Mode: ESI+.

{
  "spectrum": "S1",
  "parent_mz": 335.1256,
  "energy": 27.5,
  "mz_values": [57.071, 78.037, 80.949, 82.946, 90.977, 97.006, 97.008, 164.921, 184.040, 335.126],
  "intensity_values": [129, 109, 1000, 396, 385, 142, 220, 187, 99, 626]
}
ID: Ion formula C19H20NaO4+; adduct and structure open. Another ion of the same compound would help confirm this. Some main peaks are unassigned, so the spectrum may be mixed. The spectrum may be mixed. Observed at 1.5 min.

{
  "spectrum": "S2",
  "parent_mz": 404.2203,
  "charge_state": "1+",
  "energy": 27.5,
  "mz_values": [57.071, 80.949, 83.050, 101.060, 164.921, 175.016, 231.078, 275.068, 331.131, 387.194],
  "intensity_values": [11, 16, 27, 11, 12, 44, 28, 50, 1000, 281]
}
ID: Likely metal adduct ion. Observed at 1.4 min.

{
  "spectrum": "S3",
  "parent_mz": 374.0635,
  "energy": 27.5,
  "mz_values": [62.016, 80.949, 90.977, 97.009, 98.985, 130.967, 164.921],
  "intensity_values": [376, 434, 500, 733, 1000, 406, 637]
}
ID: Likely inorganic or metal-containing ion. Observed at 1.4 min.

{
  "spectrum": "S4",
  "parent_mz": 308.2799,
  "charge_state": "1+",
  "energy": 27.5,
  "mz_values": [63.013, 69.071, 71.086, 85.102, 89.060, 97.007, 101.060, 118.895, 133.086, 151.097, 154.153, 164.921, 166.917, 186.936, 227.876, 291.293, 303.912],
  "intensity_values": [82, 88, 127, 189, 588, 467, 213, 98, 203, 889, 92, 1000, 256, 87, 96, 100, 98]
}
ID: Ion C16H38NO4+, likely [M+NH4]+ of C16H34O4; structure open. Class: Organooxygen compounds. Observed at 1.5 min.
Structure candidates for C16H34O4 [M+NH4]+, most likely first: 2-[2-(2-decoxyethoxy)ethoxy]ethanol, CCCCCCCCCCOCCOCCOCCO, p=0.21; 2-[2-(2-decan-2-yloxyethoxy)ethoxy]ethanol, CCCCCCCCC(C)OCCOCCOCCO, p=0.16; 2-[2-[2-(3-methylnonoxy)ethoxy]ethoxy]ethanol, CCCCCCC(C)CCOCCOCCOCCO, p=0.03; 2-[2-(2-decan-3-yloxyethoxy)ethoxy]ethanol, CCCCCCCC(CC)OCCOCCOCCO, p=0.03; none of these, p=0.57
Peaks: 69.071 = C5H9+; 71.086 = C5H11+; 85.102 = C6H13+; 101.060 = C5H9O2+; 151.097 = C6H15O4+

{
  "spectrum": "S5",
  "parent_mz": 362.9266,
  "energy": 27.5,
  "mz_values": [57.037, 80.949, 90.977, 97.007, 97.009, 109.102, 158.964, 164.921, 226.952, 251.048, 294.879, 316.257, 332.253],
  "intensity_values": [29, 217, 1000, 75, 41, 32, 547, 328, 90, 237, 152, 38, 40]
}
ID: Likely inorganic or metal-containing ion. The spectrum may be mixed. Observed at 1.5 min.

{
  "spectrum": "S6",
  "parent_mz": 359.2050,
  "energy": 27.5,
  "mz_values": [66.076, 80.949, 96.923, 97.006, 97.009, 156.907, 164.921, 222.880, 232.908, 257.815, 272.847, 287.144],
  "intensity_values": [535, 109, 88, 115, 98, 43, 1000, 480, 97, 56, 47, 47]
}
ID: Best ion formula, uncertain: C21H28NO4+. The selected precursor is its M+1 isotope peak. The spectrum may be mixed. Observed at 1.5 min.

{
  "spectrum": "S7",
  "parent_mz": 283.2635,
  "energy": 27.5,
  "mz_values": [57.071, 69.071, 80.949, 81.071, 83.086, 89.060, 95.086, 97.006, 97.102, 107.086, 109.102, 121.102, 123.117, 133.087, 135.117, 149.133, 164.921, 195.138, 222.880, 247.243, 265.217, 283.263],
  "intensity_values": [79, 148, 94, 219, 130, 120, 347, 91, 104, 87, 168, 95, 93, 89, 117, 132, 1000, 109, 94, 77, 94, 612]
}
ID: Ion C18H35O2+, likely [M+H]+ of C18H34O2; structure open. The spectrum may be mixed. Observed at 1.4 min.
Peaks: 57.071 = C4H9+; 69.071 = C5H9+; 81.071 = C6H9+; 83.086 = C6H11+; 95.086 = C7H11+; 97.102 = C7H13+; 107.086 = C8H11+; 109.102 = C8H13+; 121.102 = C9H13+; 123.117 = C9H15+; 135.117 = C10H15+; 149.133 = C11H17+; 247.243 = C18H31+; 283.263 = C18H35O2+ precursor

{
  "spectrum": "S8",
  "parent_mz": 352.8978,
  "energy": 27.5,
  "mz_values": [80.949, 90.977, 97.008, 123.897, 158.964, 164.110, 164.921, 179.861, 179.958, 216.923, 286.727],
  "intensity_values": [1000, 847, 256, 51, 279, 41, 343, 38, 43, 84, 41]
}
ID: Likely inorganic or metal-containing ion. Observed at 1.4 min.

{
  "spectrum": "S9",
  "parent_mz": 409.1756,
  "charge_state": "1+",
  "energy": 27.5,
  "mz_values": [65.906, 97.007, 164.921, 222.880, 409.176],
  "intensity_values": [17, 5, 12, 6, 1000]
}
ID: Best ion formula, uncertain: C21H26N2NaO5+. Another ion of the same compound would help confirm this. Observed at 1.4 min.

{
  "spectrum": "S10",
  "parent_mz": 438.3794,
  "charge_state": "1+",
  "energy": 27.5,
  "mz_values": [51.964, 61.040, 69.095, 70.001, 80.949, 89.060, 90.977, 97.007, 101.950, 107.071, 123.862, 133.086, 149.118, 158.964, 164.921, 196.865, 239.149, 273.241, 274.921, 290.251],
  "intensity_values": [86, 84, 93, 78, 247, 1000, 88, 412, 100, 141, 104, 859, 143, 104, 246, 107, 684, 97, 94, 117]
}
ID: Ion C23H52NO6+, likely [M+NH4]+ of C23H48O6; structure open. Class: Organooxygen compounds. This scan alone may not settle the call. Observed at 1.4 min.
Structure candidates for C23H48O6 [M+NH4]+, most likely first: 2-[2-[2-[2-(2-tridecoxyethoxy)ethoxy]ethoxy]ethoxy]ethanol, CCCCCCCCCCCCCOCCOCCOCCOCCOCCO, p=0.25; CCCCCCCCCCCC(C)OCCOCCOCCOCCOCCO (in silico), p=0.04; none of these, p=0.71
Peaks: 107.071 = C4H11O3+; 149.118 = C7H17O3+; 239.149 = C10H23O6+

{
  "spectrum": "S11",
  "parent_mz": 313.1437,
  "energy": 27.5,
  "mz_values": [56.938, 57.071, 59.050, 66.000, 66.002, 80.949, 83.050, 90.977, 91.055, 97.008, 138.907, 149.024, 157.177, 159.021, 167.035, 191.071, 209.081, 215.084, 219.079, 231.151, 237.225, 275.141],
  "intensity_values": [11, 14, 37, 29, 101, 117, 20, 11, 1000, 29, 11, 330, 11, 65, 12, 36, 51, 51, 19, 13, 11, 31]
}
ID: Likely Benzyl butyl phthalate, CCCCOC(=O)c1ccccc1C(=O)OCc1ccccc1 or a close isomer (C19H20O4, [M+H]+). Class: Benzene and substituted derivatives. Observed at 1.3 min.
Structure candidates for C19H20O4 [M+H]+, most likely first: Benzyl butyl phthalate, CCCCOC(=O)c1ccccc1C(=O)OCc1ccccc1, p=0.82; none of these, p=0.18
Peaks: 91.055 = C7H7+; 149.024 = C8H5O3+; 209.081 = C11H13O4+

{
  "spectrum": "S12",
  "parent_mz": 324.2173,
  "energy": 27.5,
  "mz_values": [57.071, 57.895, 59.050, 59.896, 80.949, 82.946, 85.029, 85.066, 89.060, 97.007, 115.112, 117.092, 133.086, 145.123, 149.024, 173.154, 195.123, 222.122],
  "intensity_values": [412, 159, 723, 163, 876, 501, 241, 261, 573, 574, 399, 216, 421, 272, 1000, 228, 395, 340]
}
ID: Best ion formula, uncertain: C18H30NO4+. Observed at 1.4 min.
Peaks: 57.071 = C4H9+; 59.050 = C3H7O+; 85.029 = C4H5O2+; 85.066 = C5H9O+; 115.112 = C7H15O+; 117.092 = C6H13O2+; 145.123 = C8H17O2+; 149.024 = C8H5O3+; 173.154 = C10H21O2+

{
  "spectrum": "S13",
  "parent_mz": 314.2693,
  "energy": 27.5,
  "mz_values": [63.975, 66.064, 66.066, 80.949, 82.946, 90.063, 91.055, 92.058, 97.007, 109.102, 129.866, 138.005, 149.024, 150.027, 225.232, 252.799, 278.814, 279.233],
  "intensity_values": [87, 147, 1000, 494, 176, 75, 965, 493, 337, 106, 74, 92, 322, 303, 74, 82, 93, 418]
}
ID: Best ion formula, uncertain: C18H36NO3+. Some main peaks are unassigned, so the spectrum may be mixed. The spectrum may be mixed. Observed at 1.4 min.

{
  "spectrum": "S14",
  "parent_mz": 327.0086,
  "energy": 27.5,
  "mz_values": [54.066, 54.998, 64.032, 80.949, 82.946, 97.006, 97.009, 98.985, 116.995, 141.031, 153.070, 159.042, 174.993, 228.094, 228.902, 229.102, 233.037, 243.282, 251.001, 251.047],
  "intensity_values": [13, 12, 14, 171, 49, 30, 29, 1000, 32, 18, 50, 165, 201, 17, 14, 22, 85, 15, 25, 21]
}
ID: Best ion formula, uncertain: C9H19Cl3O4P+. The spectrum may be mixed. Observed at 1.4 min.

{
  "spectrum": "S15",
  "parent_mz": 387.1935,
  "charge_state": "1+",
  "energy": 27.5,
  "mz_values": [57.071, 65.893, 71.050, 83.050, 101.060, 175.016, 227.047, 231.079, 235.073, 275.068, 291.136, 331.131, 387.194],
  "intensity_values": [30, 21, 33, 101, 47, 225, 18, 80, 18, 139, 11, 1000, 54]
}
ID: Best ion formula, uncertain: C21H27N2O5+. Observed at 1.4 min.

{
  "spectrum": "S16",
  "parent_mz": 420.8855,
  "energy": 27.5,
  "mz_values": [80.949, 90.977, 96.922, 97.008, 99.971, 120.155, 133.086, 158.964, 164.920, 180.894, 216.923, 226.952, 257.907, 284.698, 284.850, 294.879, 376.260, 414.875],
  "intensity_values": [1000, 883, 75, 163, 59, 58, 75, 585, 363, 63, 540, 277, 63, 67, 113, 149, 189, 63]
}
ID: Likely inorganic or metal-containing ion. Observed at 1.5 min.

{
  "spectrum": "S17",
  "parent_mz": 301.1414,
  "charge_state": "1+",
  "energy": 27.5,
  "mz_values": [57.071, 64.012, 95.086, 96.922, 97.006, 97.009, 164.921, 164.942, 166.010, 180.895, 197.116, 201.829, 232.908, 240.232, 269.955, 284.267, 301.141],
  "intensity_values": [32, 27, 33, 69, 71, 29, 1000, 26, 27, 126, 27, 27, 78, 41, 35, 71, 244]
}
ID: Ion formula C16H22NaO4+; adduct and structure open. Another ion of the same compound would help confirm this. Some main peaks are unassigned, so the spectrum may be mixed. The spectrum may be mixed. Observed at 1.4 min.

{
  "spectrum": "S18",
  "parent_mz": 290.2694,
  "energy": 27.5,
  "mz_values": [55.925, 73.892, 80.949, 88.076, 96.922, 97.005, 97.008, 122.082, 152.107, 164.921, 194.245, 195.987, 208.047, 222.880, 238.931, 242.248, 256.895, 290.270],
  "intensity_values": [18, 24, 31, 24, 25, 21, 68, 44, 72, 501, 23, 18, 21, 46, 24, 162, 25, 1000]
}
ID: Best ion formula, uncertain: C16H36NO3+. Another ion of the same compound would help confirm this. Observed at 1.4 min.

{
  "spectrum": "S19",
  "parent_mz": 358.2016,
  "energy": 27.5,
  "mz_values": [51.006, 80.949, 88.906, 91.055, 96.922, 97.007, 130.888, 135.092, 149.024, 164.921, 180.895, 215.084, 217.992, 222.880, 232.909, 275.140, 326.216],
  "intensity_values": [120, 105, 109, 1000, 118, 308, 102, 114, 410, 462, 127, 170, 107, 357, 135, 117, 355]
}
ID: Best ion formula, uncertain: C21H28NO4+. This scan alone may not settle the call. Some main peaks are unassigned, so the spectrum may be mixed. Observed at 1.4 min.

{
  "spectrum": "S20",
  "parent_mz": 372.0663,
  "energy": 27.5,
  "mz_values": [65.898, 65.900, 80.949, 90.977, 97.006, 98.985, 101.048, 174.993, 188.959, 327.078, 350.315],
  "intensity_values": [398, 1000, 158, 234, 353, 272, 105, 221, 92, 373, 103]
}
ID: Likely inorganic or metal-containing ion. This scan alone may not settle the call. The spectrum may be mixed. Observed at 1.5 min.

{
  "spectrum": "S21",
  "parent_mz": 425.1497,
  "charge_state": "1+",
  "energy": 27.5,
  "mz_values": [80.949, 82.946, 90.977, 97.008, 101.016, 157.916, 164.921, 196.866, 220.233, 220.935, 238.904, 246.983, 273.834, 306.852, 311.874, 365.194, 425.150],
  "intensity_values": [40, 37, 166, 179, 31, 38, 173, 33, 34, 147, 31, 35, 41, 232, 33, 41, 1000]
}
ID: Best ion formula, uncertain: C21H26KN2O5+. Another ion of the same compound would help confirm this. Observed at 1.4 min.

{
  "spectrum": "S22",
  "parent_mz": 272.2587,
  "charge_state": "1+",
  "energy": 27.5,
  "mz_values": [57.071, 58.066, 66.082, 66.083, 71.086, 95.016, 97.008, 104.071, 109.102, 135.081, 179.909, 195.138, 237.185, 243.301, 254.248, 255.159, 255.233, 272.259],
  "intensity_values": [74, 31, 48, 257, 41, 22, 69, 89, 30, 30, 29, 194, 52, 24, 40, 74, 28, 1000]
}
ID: Ion formula C16H34NO2+; adduct and structure open. Observed at 1.4 min.

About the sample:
Organism: Homo sapiens
Instrument: Thermo Q Exactive Orbitrap
Preparation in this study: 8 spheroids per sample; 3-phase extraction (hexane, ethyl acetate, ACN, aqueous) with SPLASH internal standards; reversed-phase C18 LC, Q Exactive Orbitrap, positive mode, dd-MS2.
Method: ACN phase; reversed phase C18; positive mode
Strain: TERT-hWA
Treatment: adipogenic differentiation cocktail
Extract: ACN phase
Material: Adipocyte spheroids
Time: day 6
Dataset: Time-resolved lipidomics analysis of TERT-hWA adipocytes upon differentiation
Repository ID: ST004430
